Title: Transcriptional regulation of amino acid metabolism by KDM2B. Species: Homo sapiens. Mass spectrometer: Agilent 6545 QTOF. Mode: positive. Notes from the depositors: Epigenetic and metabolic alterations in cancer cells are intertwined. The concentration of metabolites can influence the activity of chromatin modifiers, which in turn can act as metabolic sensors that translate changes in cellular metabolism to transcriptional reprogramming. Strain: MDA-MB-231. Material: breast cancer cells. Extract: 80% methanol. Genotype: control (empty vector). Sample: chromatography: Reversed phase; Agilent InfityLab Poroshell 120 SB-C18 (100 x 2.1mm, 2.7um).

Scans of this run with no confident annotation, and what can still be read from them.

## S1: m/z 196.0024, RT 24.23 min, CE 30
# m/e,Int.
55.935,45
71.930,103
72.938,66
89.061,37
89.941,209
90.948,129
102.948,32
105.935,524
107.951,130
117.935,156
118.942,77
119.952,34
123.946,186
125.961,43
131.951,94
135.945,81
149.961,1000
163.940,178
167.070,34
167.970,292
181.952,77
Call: Reads as inorganic or metal-containing ion.

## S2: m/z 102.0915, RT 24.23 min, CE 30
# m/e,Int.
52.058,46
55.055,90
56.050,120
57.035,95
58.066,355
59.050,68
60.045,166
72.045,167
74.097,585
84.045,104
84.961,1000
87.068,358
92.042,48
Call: Losses from the precursor: CO to 74.097, C3H6 to 60.045, C2H6O to 56.050. Best ion formula, uncertain: C5H12NO+.

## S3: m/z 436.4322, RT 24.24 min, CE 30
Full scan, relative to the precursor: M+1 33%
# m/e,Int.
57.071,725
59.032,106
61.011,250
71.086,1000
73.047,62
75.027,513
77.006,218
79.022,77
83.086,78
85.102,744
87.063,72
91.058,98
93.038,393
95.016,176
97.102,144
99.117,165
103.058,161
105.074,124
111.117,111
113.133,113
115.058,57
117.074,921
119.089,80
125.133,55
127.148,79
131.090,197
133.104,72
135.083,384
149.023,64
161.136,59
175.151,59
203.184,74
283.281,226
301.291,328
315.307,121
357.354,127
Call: Low-mass fragments fit 113.133 C8H17+, 99.117 C7H15+, 97.102 C7H13+, 85.102 C6H13+, 83.086 C6H11+.

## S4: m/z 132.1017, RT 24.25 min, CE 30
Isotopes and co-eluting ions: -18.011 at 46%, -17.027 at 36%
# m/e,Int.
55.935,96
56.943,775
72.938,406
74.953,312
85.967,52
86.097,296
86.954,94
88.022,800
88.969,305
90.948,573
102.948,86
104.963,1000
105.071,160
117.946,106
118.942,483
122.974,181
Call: Losses from the precursor: CH2O2 to 86.097. Composition C6H14NO2+; not identified further. Much of the strong signal is not assigned to this ion.

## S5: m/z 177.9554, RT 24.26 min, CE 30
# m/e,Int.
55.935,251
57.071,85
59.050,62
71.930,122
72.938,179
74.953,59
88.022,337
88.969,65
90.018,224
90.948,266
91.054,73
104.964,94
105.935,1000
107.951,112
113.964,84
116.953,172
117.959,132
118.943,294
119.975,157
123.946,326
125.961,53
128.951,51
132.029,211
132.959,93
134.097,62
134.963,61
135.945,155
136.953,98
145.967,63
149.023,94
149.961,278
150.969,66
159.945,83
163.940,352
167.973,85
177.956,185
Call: Reads as inorganic or metal-containing ion.

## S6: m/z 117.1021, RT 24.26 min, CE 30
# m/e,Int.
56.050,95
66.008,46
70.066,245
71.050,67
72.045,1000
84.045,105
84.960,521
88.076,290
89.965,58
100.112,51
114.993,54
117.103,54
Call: Losses from the precursor: C2H7N to 72.045. C5H13N2O+; most likely C5H12N2O as [M+H]+. No structure assigned. The spectrum may be mixed.
Structure candidates for C5H12N2O [M+H]+, most likely first: Tetramethylurea, CN(C)C(=O)N(C)C (56%) | other (44%)

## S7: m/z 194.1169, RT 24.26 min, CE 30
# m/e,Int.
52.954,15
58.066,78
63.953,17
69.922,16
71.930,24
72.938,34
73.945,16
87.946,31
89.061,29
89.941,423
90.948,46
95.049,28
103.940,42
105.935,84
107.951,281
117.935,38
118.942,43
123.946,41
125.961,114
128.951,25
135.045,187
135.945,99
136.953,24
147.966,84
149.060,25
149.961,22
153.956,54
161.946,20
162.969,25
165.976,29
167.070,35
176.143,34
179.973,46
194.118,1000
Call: Losses from the precursor: C3H9N to 135.045. Best ion formula, uncertain: C11H16NO2+. The spectrum may be mixed.

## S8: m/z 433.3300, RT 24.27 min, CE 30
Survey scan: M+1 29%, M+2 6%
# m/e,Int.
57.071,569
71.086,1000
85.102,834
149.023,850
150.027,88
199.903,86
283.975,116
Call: C27H45O4+; most likely C27H44O4 as [M+H]+. No structure assigned. Likely class: Benzene and substituted derivatives.
Structure candidates for C27H44O4 [M+H]+, most likely first: CC(C)CCCCCCCOC(=O)c1ccccc1C(=O)OCCCCCCC(C)C (14%) | 2-O-decyl 1-O-nonyl benzene-1,2-dicarboxylate, CCCCCCCCCCOC(=O)c1ccccc1C(=O)OCCCCCCCCC (9%) | other (77%)

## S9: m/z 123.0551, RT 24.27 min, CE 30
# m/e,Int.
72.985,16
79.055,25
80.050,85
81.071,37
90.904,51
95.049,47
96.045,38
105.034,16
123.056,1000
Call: Losses from the precursor: HCN to 96.045, HNCO to 80.050. [M+H]+ of C6H6N2O; best candidate, uncertain: Nicotinamide, NC(=O)c1cccnc1.

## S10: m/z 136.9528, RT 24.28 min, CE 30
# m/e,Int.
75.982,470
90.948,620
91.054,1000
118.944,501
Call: Reads as inorganic or metal-containing ion.

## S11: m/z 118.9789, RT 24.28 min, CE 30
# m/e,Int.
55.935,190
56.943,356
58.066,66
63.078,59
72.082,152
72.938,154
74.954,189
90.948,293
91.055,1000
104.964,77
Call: Reads as inorganic or metal-containing ion.

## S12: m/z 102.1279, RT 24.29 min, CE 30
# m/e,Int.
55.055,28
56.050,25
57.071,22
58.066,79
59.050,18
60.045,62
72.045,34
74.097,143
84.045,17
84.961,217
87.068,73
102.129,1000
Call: Losses from the precursor: C2H4 to 74.097, C2H7N to 57.071. Best ion formula, uncertain: C6H16N+.

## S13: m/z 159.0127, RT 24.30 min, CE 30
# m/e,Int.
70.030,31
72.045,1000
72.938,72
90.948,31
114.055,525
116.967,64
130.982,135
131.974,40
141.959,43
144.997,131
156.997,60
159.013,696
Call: Reads as inorganic or metal-containing ion. This scan alone may not settle the call.

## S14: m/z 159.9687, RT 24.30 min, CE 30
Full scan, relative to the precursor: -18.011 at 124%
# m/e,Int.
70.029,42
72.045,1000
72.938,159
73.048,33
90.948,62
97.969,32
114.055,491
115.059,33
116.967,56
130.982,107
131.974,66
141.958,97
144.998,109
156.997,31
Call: Reads as inorganic or metal-containing ion. This scan alone may not settle the call.

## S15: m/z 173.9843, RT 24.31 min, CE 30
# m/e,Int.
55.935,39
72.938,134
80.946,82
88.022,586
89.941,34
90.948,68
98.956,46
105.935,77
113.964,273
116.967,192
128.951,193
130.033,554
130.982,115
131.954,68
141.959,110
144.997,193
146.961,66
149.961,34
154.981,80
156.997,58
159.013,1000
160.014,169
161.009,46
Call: Reads as inorganic or metal-containing ion.
